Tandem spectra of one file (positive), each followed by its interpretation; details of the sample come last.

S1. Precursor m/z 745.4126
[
61.0292[0.06] [C2H5O2+]
67.0550[0.05] [C5H7+]
73.0290[0.05] [C3H5O2+]
81.0703[0.06] [C6H9+]
85.0291[0.04] [C4H5O2+]
93.0703[0.08] [C7H9+]
95.0859[0.05] [C7H11+]
97.0288[0.04] [C5H5O2+]
135.1165[0.05] [C10H15+]
163.1115[0.05] [C11H15O+]
249.1101[0.10] [C12H18NaO4+]
467.1894[0.13] [C21H32NaO10+]
519.2886[0.06]
745.4117[1.00] [C39H62NaO12+ (precursor)]
]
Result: Ion C39H62NaO12+, likely [M+Na]+ of C39H62O12; structure open. CE 27.5.

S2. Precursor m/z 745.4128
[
57.0342[0.05] [C3H5O+]
61.0293[0.06] [C2H5O2+]
67.0550[0.09] [C5H7+]
81.0341[0.07] [C5H5O+]
81.0704[0.08] [C6H9+]
93.0704[0.06] [C7H9+]
95.0861[0.07] [C7H11+]
285.1694[0.06] [C15H25O5+]
337.2734[0.07] [C21H37O3+]
338.2776[0.06]
467.1897[0.07] [C21H32NaO10+]
519.2913[0.05]
548.4005[0.11]
745.4114[1.00] [C39H62NaO12+ (precursor)]
]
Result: Ion C39H62NaO12+, likely [M+Na]+ of C39H62O12; structure open. CE 27.5.

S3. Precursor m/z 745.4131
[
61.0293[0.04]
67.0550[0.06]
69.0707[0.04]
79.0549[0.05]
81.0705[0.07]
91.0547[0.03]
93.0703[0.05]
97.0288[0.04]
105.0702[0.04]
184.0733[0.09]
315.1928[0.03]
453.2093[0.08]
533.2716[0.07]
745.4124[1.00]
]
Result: Low-mass fragments fit 105.0702 C8H9+, 97.0288 C5H5O2+, 93.0703 C7H9+, 91.0547 C7H7+, 81.0705 C6H9+, 79.0549 C6H7+. Commonly read as 91.0547 (benzyl or tropylium), though other structures fit. CE 27.5.

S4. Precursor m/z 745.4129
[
61.0292[0.07] [C2H5O2+]
67.0550[0.06] [C5H7+]
69.0341[0.04] [C4H5O+]
73.0291[0.04] [C3H5O2+]
81.0705[0.08] [C6H9+]
85.0291[0.05] [C4H5O2+]
91.0393[0.05] [C3H7O3+]
93.0704[0.06] [C7H9+]
95.0861[0.07] [C7H11+]
97.0290[0.06] [C5H5O2+]
249.1093[0.13] [C12H18NaO4+]
467.1902[0.05]
519.2920[0.09] [C27H44NaO8+]
745.4120[1.00] [C39H62NaO12+ (precursor)]
]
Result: Ion C39H62NaO12+, likely [M+Na]+ of C39H62O12; structure open. CE 27.5.

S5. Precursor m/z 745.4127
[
61.0292[0.09] [C2H5O2+]
67.0551[0.07] [C5H7+]
69.0341[0.05] [C4H5O+]
73.0293[0.07] [C3H5O2+]
79.0550[0.05] [C6H7+]
81.0706[0.08] [C6H9+]
85.0289[0.08] [C4H5O2+]
91.0395[0.04] [C3H7O3+]
93.0704[0.05] [C7H9+]
95.0861[0.06] [C7H11+]
97.0288[0.08] [C5H5O2+]
467.1904[0.04]
519.2921[0.10] [C27H44NaO8+]
745.4118[1.00] [C39H62NaO12+ (precursor)]
]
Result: Ion C39H62NaO12+, likely [M+Na]+ of C39H62O12; structure open. CE 27.5.

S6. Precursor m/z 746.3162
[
89.0391[0.07] [C7H5+]
103.0546[0.14] [C8H7+]
117.0337[0.23] [C8H5O+]
131.0492[0.31] [C9H7O+]
145.0283[0.56] [C9H5O2+]
149.0597[0.07] [C9H9O2+]
163.0754[0.10] [C10H11O2+]
177.0545[1.00] [C10H9O3+]
357.1328[0.36] [C20H21O6+]
]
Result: Ion C41H48NO12+, likely [M+NH4]+ of C41H44O12; structure open. CE 27.5.

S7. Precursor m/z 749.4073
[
61.0292[0.04] [C2H5O2+]
67.0550[0.05] [C5H7+]
69.0343[0.03] [C4H5O+]
73.0291[0.03] [C3H5O2+]
79.0548[0.05] [C6H7+]
81.0704[0.04] [C6H9+]
85.0290[0.04] [C4H5O2+]
93.0704[0.05] [C7H9+]
97.0287[0.04] [C5H5O2+]
107.0859[0.03] [C8H11+]
135.1167[0.04] [C10H15+]
439.1933[0.11] [C20H32NaO9+]
551.2816[0.04] [C27H44NaO10+]
749.4067[1.00] [C38H62NaO13+ (precursor)]
]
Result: Ion formula probably C38H62NaO13+. CE 27.5.

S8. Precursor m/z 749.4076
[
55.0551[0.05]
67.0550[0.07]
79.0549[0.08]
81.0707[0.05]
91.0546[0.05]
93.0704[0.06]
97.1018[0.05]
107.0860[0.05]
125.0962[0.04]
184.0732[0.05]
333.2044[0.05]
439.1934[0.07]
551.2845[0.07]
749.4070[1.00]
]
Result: Low-mass fragments fit 125.0962 C8H13O+, 107.0860 C8H11+, 97.1018 C7H13+, 93.0704 C7H9+, 91.0546 C7H7+, 79.0549 C6H7+. Commonly read as 91.0546 (benzyl or tropylium), though other structures fit. CE 27.5.

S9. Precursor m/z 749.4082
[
61.0292[0.06] [C2H5O2+]
67.0550[0.07] [C5H7+]
79.0548[0.08] [C6H7+]
81.0706[0.06] [C6H9+]
85.0290[0.06] [C4H5O2+]
91.0548[0.05] [C7H7+]
93.0704[0.09] [C7H9+]
184.0733[0.06]
439.1937[0.17] [C20H32NaO9+]
465.2099[0.17] [C22H34NaO9+]
663.3344[1.00] [C33H52NaO12+ loss of C5H10O]
664.3376[0.10]
731.3962[0.11] [C38H60NaO12+ loss of H2O]
749.4043[0.34] [C38H62NaO13+ (precursor)]
]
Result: Ion formula probably C38H62NaO13+. CE 27.5.

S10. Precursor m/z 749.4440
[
61.0292[0.06] [C2H5O2+]
67.0550[0.05] [C5H7+]
69.0343[0.04] [C4H5O+]
73.0292[0.03] [C3H5O2+]
81.0341[0.05] [C5H5O+]
81.0705[0.05] [C6H9+]
85.0289[0.05] [C4H5O2+]
93.0704[0.03] [C7H9+]
95.0861[0.04] [C7H11+]
97.0290[0.06] [C5H5O2+]
469.2054[0.07] [C21H34NaO10+]
521.3105[0.03]
691.4036[0.03]
749.4434[1.00] [C39H66NaO12+ (precursor)]
]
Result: Ion C39H66NaO12+, likely [M+Na]+ of C39H66O12; structure open. CE 27.5.

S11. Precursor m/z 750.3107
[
89.0392[0.10] [C7H5+]
117.0337[0.23] [C8H5O+]
119.0495[0.08] [C8H7O+]
133.0282[0.09] [C8H5O2+]
137.0599[0.13] [C8H9O2+]
145.0283[0.58] [C9H5O2+]
147.0441[0.06] [C9H7O2+]
149.0595[0.12] [C9H9O2+]
177.0545[1.00] [C10H9O3+]
201.0544[0.22] [C12H9O3+]
325.1074[0.10] [C19H17O5+]
337.1069[0.07] [C20H17O5+]
355.1178[0.22] [C20H19O6+]
383.1483[0.20] [C22H23O6+]
]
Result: Ion C40H48NO13+, likely [M+NH4]+ of C40H44O13; structure open. CE 27.5.

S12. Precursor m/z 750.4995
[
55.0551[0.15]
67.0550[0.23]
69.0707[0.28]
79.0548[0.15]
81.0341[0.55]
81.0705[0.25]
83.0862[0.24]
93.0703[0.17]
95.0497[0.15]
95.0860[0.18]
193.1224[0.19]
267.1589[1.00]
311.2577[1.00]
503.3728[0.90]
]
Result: Tentative formulas, best first: C42H74NO6P2+ (score 0.13, explains 83%). Low-mass fragments fit 95.0860 C7H11+, 95.0497 C6H7O+, 93.0703 C7H9+, 83.0862 C6H11+, 81.0705 C6H9+, 81.0341 C5H5O+, 79.0548 C6H7+. CE 27.5.

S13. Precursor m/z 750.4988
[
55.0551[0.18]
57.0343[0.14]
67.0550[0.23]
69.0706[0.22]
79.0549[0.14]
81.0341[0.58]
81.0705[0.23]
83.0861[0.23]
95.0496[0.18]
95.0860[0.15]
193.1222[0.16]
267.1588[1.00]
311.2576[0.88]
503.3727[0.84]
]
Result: Tentative formulas, best first: C42H74NO6P2+ (score 0.21, explains 87%). Low-mass fragments fit 95.0860 C7H11+, 95.0496 C6H7O+, 83.0861 C6H11+, 81.0705 C6H9+, 81.0341 C5H5O+, 79.0549 C6H7+, 69.0706 C5H9+. CE 27.5.

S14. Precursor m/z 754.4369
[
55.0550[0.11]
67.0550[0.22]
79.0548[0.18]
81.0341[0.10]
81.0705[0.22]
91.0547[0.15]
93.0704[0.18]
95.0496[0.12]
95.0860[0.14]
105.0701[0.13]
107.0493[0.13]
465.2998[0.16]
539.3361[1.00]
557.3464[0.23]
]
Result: Low-mass fragments fit 107.0493 C7H7O+, 105.0701 C8H9+, 95.0860 C7H11+, 95.0496 C6H7O+, 93.0704 C7H9+, 91.0547 C7H7+, 81.0705 C6H9+, 81.0341 C5H5O+, 79.0548 C6H7+, 67.0550 C5H7+. CE 27.5.

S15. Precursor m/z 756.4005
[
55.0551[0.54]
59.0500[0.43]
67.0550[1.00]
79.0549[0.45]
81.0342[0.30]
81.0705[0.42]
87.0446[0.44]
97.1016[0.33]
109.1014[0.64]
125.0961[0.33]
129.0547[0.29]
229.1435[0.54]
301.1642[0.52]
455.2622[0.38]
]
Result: Tentative formulas, best first: C34H62NO17+ (score 0.50, explains 80%). Top candidate: [M+NH4]+ of C34H58O17. Under C34H62NO17+: main product ions: 301.1642 C15H25O6+, 229.1435 C12H21O4+, 129.0547 C6H9O3+, 125.0961 C8H13O+, 109.1014 C8H13+, 97.1016 C7H13+, 87.0446 C4H7O2+, 81.0705 C6H9+, 81.0342 C5H5O+, 79.0549 C6H7+, 67.0550 C5H7+, 59.0500 C3H7O+, 55.0551 C4H7+. CE 27.5.

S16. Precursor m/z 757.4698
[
57.0343[0.02] [C3H5O+]
57.0707[0.02] [C4H9+]
61.0294[0.03] [C2H5O2+]
73.0292[0.03] [C3H5O2+]
81.0339[0.03] [C5H5O+]
81.0704[0.02] [C6H9+]
85.0291[0.04] [C4H5O2+]
91.0396[0.02] [C3H7O3+]
95.0860[0.03] [C7H11+]
97.0290[0.04] [C5H5O2+]
283.1523[0.03] [C13H24NaO5+]
497.3081[0.05] [C25H46NaO8+]
501.2303[0.11] [C22H38NaO11+]
757.4699[1.00] [C38H70NaO13+ (precursor)]
]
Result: Ion C38H70NaO13+, likely [M+Na]+ of C38H70O13; structure open. CE 27.5.

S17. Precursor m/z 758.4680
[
67.0550[0.88] [C5H7+]
69.0706[0.26] [C5H9+]
79.0550[0.67] [C6H7+]
81.0705[1.00] [C6H9+]
91.0546[0.27] [C7H7+]
93.0704[0.74] [C7H9+]
95.0860[0.27] [C7H11+]
105.0703[0.38] [C8H9+]
107.0859[0.35] [C8H11+]
159.1169[0.30] [C12H15+]
269.1744[0.77] [C15H25O4+]
449.2874[0.29]
463.3047[0.83] [C27H43O6+]
543.3651[0.39]
]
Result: Ion formula probably C39H68NO13+. CE 27.5.

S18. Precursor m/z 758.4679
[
55.0551[0.31] [C4H7+]
57.0343[0.25] [C3H5O+]
67.0550[0.69] [C5H7+]
79.0549[0.50] [C6H7+]
81.0705[0.60] [C6H9+]
91.0547[0.38] [C7H7+]
93.0704[0.48] [C7H9+]
95.0860[0.39] [C7H11+]
105.0702[0.26] [C8H9+]
107.0858[0.26] [C8H11+]
129.0547[0.36] [C6H9O3+]
301.1642[1.00] [C15H25O6+]
335.2576[0.66] [C21H35O3+]
561.3782[0.46] [C33H53O7+]
]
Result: Ion C39H68NO13+, likely [M+NH4]+ of C39H64O13; structure open. CE 27.5.

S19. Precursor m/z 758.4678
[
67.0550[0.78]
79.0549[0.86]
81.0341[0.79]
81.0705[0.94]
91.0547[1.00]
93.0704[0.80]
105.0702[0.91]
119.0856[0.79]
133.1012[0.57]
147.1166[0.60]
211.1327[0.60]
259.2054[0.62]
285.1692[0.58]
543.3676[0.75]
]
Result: Tentative formulas, best first: C39H68NO13+ (score 0.57, explains 89%). Under C39H68NO13+: assigned ions: 285.1692 C15H25O5+, 259.2054 C18H27O+, 211.1327 C12H19O3+, 147.1166 C11H15+, 133.1012 C10H13+, 119.0856 C9H11+, 105.0702 C8H9+, 93.0704 C7H9+, 91.0547 C7H7+, 81.0705 C6H9+, 81.0341 C5H5O+, 79.0549 C6H7+, 67.0550 C5H7+. CE 27.5.

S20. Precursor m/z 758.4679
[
55.0551[0.34] [C4H7+]
67.0550[0.80] [C5H7+]
79.0549[0.64] [C6H7+]
81.0705[0.75] [C6H9+]
91.0547[0.43] [C7H7+]
93.0704[0.63] [C7H9+]
95.0860[0.47] [C7H11+]
105.0702[0.27] [C8H9+]
107.0859[0.37] [C8H11+]
109.1014[0.26] [C8H13+]
129.0546[0.31] [C6H9O3+]
301.1642[0.70] [C15H25O6+]
335.2576[1.00] [C21H35O3+]
561.3781[0.90] [C33H53O7+]
]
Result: Ion C39H68NO13+, likely [M+NH4]+ of C39H64O13; structure open. CE 27.5.

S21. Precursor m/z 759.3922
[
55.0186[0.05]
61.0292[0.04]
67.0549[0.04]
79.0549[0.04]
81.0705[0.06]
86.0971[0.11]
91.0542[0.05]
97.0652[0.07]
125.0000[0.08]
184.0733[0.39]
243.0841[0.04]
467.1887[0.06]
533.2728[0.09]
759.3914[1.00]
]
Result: Low-mass fragments fit 97.0652 C6H9O+, 91.0542 C7H7+, 86.0971 C5H12N+, 81.0705 C6H9+, 79.0549 C6H7+, 67.0549 C5H7+. CE 27.5.

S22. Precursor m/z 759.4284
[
67.0551[0.19] [C5H7+]
79.0549[0.14] [C6H7+]
81.0706[0.15] [C6H9+]
85.0290[0.06] [C4H5O2+]
93.0705[0.10] [C7H9+]
95.0861[0.10] [C7H11+]
105.0704[0.07] [C8H9+]
107.0861[0.06] [C8H11+]
119.0862[0.08] [C9H11+]
283.1557[0.07]
465.2122[0.11] [C24H33O9+]
526.3645[0.06]
544.3723[0.09] [C31H53NaO6+•]
759.4283[1.00] [C40H64NaO12+ (precursor)]
]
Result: Ion C40H64NaO12+, likely [M+Na]+ of C40H64O12; structure open. CE 27.5.

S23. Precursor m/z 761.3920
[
61.0292[0.04] [C2H5O2+]
79.0549[0.04] [C6H7+]
81.0341[0.05] [C5H5O+]
85.0290[0.05] [C4H5O2+]
91.0546[0.05] [C7H7+]
93.0703[0.04] [C7H9+]
97.0288[0.04] [C5H5O2+]
137.0597[0.04] [C8H9O2+]
149.0960[0.03] [C10H13O+]
167.0704[0.05] [C9H11O3+]
191.0701[0.04] [C11H11O3+]
283.1512[0.07] [C13H24NaO5+]
501.2301[0.28] [C22H38NaO11+]
761.3920[1.00] [C35H62NaO16+ (precursor)]
]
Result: Ion C35H62NaO16+, likely [M+Na]+ of C35H62O16; structure open. CE 27.5.

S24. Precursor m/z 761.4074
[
61.0292[0.04] [C2H5O2+]
67.0549[0.03] [C5H7+]
69.0706[0.03] [C5H9+]
73.0291[0.03] [C3H5O2+]
79.0549[0.04] [C6H7+]
81.0340[0.03] [C5H5O+]
81.0705[0.03] [C6H9+]
85.0290[0.04] [C4H5O2+]
91.0546[0.04] [C7H7+]
97.0290[0.03] [C5H5O2+]
105.0702[0.05] [C8H9+]
469.2053[0.05] [C21H34NaO10+]
533.2717[0.10] [C27H42NaO9+]
761.4072[1.00] [C39H62NaO13+ (precursor)]
]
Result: Ion formula probably C39H62NaO13+. CE 27.5.

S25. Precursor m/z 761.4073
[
61.0292[0.04] [C2H5O2+]
67.0549[0.03] [C5H7+]
69.0706[0.02] [C5H9+]
79.0548[0.03] [C6H7+]
81.0342[0.04] [C5H5O+]
81.0705[0.04] [C6H9+]
85.0290[0.05] [C4H5O2+]
91.0549[0.03] [C7H7+]
97.0287[0.03] [C5H5O2+]
105.0701[0.03] [C8H9+]
315.1937[0.04] [C18H28NaO3+]
469.2036[0.10] [C21H34NaO10+]
533.2721[0.05] [C27H42NaO9+]
761.4072[1.00] [C39H62NaO13+ (precursor)]
]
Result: Ion formula probably C39H62NaO13+. CE 27.5.

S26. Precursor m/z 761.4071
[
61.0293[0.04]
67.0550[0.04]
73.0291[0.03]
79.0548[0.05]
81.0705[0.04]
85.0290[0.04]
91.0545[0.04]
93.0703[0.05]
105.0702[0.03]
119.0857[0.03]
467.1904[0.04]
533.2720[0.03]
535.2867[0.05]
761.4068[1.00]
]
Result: Low-mass fragments fit 119.0857 C9H11+, 105.0702 C8H9+, 93.0703 C7H9+, 91.0545 C7H7+, 85.0290 C4H5O2+, 81.0705 C6H9+, 79.0548 C6H7+, 73.0291 C3H5O2+. Commonly read as 91.0545 (benzyl or tropylium), though other structures fit. CE 27.5.

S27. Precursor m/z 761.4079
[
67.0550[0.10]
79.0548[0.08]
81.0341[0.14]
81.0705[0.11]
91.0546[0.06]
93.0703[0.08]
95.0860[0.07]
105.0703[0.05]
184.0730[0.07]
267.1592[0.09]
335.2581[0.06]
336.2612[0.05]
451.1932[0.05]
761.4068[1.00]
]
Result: Low-mass fragments fit 105.0703 C8H9+, 95.0860 C7H11+, 93.0703 C7H9+, 91.0546 C7H7+, 81.0705 C6H9+, 81.0341 C5H5O+, 79.0548 C6H7+, 67.0550 C5H7+. Commonly read as 91.0546 (benzyl or tropylium), though other structures fit. CE 27.5.

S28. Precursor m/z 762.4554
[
60.0816[0.06] [C3H10N+]
86.0970[0.29] [C5H12N+]
124.9999[0.20] [C2H6O4P+]
184.0733[1.00] [C5H15NO4P+]
]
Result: Ion formula probably C38H69NO12P+. Class: Glycerophospholipids. CE 27.5.

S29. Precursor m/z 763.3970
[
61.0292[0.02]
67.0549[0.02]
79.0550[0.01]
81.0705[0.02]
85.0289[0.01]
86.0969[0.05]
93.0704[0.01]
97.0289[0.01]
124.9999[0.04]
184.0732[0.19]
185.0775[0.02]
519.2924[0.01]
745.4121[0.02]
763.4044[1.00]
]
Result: Low-mass fragments fit 97.0289 C5H5O2+, 93.0704 C7H9+, 86.0969 C5H12N+, 85.0289 C4H5O2+, 81.0705 C6H9+, 79.0550 C6H7+, 67.0549 C5H7+. CE 27.5.

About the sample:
Species named by the depositors: Stachyurus yunnanensis
Mass spectrometer: Q Exactive
Study: Reference metabolome of Stachyurus yunnanensis, several tissues, redundant spectra removed
